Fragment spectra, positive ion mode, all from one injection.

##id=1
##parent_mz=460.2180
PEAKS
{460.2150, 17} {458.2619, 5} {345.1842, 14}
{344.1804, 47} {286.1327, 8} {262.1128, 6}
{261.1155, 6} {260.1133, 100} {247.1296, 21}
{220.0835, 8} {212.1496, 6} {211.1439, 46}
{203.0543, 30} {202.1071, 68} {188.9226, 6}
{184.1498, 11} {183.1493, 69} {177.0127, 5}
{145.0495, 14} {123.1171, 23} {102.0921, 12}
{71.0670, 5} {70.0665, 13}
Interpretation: By mass alone: 123.1171 C9H15+, 102.0921 C5H12NO+. Retention time: 147 s.

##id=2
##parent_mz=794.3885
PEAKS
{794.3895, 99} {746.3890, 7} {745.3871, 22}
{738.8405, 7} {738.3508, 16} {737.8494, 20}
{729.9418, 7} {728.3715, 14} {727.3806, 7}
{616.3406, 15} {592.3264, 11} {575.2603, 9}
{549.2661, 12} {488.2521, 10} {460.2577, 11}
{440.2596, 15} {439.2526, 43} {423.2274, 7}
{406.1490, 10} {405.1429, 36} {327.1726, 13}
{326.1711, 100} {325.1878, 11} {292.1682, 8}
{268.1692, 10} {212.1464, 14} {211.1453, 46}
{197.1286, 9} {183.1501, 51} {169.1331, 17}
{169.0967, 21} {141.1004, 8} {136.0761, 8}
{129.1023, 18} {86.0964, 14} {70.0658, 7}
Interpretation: By mass alone: 136.0761 C8H10NO+, 129.1023 C6H13N2O+, 86.0964 C5H12N+, 70.0658 C4H8N+. Retention time: 158 s.

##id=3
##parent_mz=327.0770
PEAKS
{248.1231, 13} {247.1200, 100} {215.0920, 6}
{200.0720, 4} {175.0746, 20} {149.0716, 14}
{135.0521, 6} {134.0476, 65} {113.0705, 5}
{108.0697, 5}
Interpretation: Precursor loses SO3 to 247.1200. By mass alone: 113.0705 C5H9N2O+. Retention time: 137 s.

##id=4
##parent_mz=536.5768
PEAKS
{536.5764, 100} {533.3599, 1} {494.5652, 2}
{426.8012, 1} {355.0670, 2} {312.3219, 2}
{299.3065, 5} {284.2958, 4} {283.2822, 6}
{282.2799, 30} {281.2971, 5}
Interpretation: Tentative formulas, best first: C36H74NO+, score 0.22. Retention time: 591 s.

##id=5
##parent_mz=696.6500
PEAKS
{696.6515, 27} [C43H86NO5+ (precursor)] {312.2978, 21} {311.2957, 100} [C20H39O2+]
Interpretation: Best ion formula, uncertain: C43H86NO5+. This scan alone may not settle the call. Confidence 0.77. Retention time: 509 s.
Chance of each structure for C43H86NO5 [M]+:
  2-hydroxyethyl-methyl-bis(2-octadecanoyloxyethyl)azanium, CCCCCCCCCCCCCCCCCC(=O)OCC[N+](C)(CCO)CCOC(=O)CCCCCCCCCCCCCCCCC, p=25%
  none of these, p=75%

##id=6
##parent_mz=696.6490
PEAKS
{696.6494, 22} [C43H86NO5+ (precursor)] {312.2996, 25} {311.2953, 100} [C20H39O2+]
Interpretation: Best ion formula, uncertain: C43H86NO5+. Confidence 0.61. Retention time: 444 s.
Chance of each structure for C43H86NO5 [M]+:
  2-hydroxyethyl-methyl-bis(2-octadecanoyloxyethyl)azanium, CCCCCCCCCCCCCCCCCC(=O)OCC[N+](C)(CCO)CCOC(=O)CCCCCCCCCCCCCCCCC, p=48%
  none of these, p=52%

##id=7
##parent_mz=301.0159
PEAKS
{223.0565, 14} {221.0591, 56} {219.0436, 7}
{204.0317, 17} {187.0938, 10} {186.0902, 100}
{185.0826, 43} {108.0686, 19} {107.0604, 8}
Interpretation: Precursor loses SO3 to 221.0591. Tentative formulas, best first: C10H10ClN4O3S+, score 0.31. Retention time: 78 s.

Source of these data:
Sample: blank injection
